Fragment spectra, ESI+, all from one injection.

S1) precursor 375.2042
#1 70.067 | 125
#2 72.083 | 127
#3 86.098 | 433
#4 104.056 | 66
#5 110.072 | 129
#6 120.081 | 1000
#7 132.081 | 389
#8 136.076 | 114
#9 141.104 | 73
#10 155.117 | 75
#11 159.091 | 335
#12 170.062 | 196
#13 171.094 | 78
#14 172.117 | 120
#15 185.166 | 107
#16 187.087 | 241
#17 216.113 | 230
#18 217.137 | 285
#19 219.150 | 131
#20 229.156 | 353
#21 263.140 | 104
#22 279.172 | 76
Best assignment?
Small ions: 132.081 C9H10N+, 110.072 C5H8N3+. Formula: undetermined. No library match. Retention 3.9 min.

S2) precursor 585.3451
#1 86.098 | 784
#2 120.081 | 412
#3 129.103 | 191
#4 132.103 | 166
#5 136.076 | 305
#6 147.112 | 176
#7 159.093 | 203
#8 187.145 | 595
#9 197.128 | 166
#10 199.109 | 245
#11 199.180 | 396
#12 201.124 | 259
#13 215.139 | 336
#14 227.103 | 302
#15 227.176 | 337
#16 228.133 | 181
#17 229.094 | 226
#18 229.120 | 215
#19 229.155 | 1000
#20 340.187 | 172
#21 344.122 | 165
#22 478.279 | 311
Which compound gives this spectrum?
Small ions: 132.103 C6H14NO2+. Formula: undetermined. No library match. Retention 3.9 min.

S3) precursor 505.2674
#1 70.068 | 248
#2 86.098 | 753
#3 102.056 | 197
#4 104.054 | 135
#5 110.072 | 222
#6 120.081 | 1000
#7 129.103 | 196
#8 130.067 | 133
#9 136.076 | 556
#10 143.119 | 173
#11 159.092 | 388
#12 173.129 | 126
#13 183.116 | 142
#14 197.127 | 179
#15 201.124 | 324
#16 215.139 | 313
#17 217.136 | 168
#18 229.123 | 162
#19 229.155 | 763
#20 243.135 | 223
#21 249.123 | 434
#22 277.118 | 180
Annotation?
Small ions: 173.129 C8H17N2O2+, 159.092 C10H11N2+, 143.119 C7H15N2O+, 102.056 C4H8NO2+. Commonly read as 159.092 (tryptophan immonium), though other structures fit. Formula: undetermined. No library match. Retention 3.9 min.

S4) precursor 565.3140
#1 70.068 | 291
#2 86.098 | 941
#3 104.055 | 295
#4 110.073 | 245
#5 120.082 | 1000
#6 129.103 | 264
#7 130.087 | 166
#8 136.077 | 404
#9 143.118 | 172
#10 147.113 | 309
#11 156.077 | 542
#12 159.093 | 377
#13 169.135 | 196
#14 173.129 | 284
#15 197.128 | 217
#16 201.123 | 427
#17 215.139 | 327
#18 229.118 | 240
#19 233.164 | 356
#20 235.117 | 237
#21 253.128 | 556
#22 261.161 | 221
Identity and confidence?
Tentative composition C26H49N2O9S+. The call may need more than this one scan. (p = 0.59). Retention 3.9 min.
Assigned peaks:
m/z 261.161 C15H21N2O2+
m/z 253.128 C10H21O7+
m/z 235.117 C14H19OS+
m/z 201.123 C9H17N2O3+
m/z 173.129 C8H17N2O2+
m/z 169.135 C9H17N2O+
m/z 143.118 C7H15N2O+

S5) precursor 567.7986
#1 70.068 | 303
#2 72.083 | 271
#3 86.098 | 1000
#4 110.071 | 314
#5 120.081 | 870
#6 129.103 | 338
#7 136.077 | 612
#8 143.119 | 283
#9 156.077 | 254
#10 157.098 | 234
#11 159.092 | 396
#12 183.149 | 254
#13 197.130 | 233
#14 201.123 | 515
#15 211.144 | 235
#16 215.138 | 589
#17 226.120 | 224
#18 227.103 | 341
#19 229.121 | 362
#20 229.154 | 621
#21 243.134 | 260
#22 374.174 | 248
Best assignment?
Small ions: 159.092 C10H11N2+, 156.077 C6H10N3O2+, 143.119 C7H15N2O+, 110.071 C5H8N3+. Commonly read as 159.092 (tryptophan immonium), 110.071 (histidine immonium), though other structures fit. Formula: undetermined. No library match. Retention 4.0 min.

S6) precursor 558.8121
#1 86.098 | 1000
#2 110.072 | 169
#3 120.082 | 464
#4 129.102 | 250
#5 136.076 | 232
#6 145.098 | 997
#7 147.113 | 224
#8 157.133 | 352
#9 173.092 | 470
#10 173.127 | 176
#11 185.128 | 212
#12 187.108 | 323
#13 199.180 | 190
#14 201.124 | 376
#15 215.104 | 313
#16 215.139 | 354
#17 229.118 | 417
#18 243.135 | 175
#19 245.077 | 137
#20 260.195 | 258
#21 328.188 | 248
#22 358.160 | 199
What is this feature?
Small ions: 173.092 C7H13N2O3+, 145.098 C6H13N2O2+, 110.072 C5H8N3+. Commonly read as 110.072 (histidine immonium), though other structures fit. Formula: undetermined. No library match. Retention 4.1 min.

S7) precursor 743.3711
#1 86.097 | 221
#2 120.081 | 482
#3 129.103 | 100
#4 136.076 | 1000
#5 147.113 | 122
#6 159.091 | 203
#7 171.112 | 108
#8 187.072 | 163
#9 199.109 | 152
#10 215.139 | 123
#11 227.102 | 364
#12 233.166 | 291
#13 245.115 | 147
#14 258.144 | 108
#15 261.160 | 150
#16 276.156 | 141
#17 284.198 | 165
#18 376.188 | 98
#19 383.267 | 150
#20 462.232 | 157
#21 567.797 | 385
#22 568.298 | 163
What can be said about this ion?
Formula: undetermined. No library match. Retention 4.1 min.

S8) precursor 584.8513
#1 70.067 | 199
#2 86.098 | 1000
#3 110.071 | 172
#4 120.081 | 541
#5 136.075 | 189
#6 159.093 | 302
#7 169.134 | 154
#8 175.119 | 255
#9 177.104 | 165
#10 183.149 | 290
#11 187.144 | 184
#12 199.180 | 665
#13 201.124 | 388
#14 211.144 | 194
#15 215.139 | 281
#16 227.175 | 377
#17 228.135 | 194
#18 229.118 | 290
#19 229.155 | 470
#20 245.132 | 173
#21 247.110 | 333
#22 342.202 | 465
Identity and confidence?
Small ions: 169.134 C9H17N2O+. Formula: undetermined. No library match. Retention 4.4 min.

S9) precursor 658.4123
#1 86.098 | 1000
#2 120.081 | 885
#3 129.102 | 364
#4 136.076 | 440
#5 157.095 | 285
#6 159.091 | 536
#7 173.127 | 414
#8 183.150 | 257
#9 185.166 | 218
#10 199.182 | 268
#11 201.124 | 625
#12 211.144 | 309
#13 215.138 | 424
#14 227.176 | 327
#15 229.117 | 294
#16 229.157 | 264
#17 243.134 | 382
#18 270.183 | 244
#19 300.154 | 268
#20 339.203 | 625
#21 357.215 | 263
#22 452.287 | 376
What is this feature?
Formula: undetermined. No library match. Retention 4.4 min.

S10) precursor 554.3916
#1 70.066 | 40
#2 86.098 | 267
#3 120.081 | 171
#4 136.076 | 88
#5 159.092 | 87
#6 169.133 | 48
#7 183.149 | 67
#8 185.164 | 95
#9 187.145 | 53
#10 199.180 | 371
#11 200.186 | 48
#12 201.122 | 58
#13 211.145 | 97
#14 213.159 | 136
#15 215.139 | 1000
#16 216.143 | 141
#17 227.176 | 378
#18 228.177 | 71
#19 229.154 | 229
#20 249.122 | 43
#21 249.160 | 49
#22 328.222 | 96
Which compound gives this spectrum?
Ion C28H52N5O6+, likely [M+H]+ of C28H51N5O6; structure open. (p = 0.87). Retention 4.4 min.
Assigned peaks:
m/z 249.160 C14H21N2O2+
m/z 227.176 C12H23N2O2+
m/z 211.145 C11H19N2O2+
m/z 199.180 C11H23N2O+
m/z 187.145 C9H19N2O2+
m/z 183.149 C10H19N2O+
m/z 169.133 C9H17N2O+
m/z 159.092 C10H11N2+
m/z 86.098 C5H12N+

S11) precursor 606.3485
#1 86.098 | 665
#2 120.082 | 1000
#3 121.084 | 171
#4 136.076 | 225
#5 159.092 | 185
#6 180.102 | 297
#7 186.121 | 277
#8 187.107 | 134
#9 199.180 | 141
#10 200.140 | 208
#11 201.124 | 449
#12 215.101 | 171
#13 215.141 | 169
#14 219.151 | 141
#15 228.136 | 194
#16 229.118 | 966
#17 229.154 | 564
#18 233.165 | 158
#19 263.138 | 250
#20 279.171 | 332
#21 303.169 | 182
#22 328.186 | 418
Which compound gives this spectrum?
Ion C30H48N5O8+, likely [M+H]+ of C30H47N5O8; structure open. A better scan would help confirm this. (p = 0.79). Retention 4.4 min.
Assigned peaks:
m/z 279.171 C15H23N2O3+
m/z 263.138 C12H17N5O2+•
m/z 233.165 C14H21N2O+
m/z 229.118 C8H15N5O3+•
m/z 228.136 C10H18N3O3+
m/z 219.151 C13H19N2O+
m/z 201.124 C9H17N2O3+
m/z 200.140 C9H18N3O2+
m/z 199.180 C11H23N2O+
m/z 180.102 C10H14NO2+
m/z 159.092 C10H11N2+
m/z 86.098 C5H12N+

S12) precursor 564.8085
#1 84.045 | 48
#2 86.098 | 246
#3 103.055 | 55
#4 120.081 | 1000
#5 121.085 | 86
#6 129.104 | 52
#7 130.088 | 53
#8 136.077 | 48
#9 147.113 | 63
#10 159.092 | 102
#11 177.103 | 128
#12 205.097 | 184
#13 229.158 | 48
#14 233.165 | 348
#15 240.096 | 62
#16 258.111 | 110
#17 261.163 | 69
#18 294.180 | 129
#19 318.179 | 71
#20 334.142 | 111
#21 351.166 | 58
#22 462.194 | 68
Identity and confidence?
Small ions: 159.092 C10H11N2+. Formula: undetermined. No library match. Retention 4.5 min.

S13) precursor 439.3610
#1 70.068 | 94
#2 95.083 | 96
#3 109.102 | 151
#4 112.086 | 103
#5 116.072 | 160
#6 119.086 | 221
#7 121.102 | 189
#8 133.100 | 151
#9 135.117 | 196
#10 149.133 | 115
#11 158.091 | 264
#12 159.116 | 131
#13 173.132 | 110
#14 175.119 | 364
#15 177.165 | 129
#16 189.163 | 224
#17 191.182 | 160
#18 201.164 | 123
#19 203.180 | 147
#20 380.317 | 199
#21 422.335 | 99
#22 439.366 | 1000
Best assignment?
Losses from the precursor: NH3 to 422.335. Small ions: 149.133 C11H17+, 119.086 C9H11+, 109.102 C8H13+. Formula: undetermined. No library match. Retention 6.8 min.

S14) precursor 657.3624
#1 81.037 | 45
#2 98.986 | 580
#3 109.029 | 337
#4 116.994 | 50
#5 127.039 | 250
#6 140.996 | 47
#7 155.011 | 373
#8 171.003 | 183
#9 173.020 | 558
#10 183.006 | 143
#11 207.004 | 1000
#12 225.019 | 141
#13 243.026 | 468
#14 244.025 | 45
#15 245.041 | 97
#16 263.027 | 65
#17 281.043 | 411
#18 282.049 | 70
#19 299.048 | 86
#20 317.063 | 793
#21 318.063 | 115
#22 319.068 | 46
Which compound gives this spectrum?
Small ions: 127.039 C6H7O3+, 109.029 C6H5O2+. Formula: undetermined. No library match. Retention 7.3 min.

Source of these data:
Organism or sample type: Mus musculus
Acquired on: maXis
Preparation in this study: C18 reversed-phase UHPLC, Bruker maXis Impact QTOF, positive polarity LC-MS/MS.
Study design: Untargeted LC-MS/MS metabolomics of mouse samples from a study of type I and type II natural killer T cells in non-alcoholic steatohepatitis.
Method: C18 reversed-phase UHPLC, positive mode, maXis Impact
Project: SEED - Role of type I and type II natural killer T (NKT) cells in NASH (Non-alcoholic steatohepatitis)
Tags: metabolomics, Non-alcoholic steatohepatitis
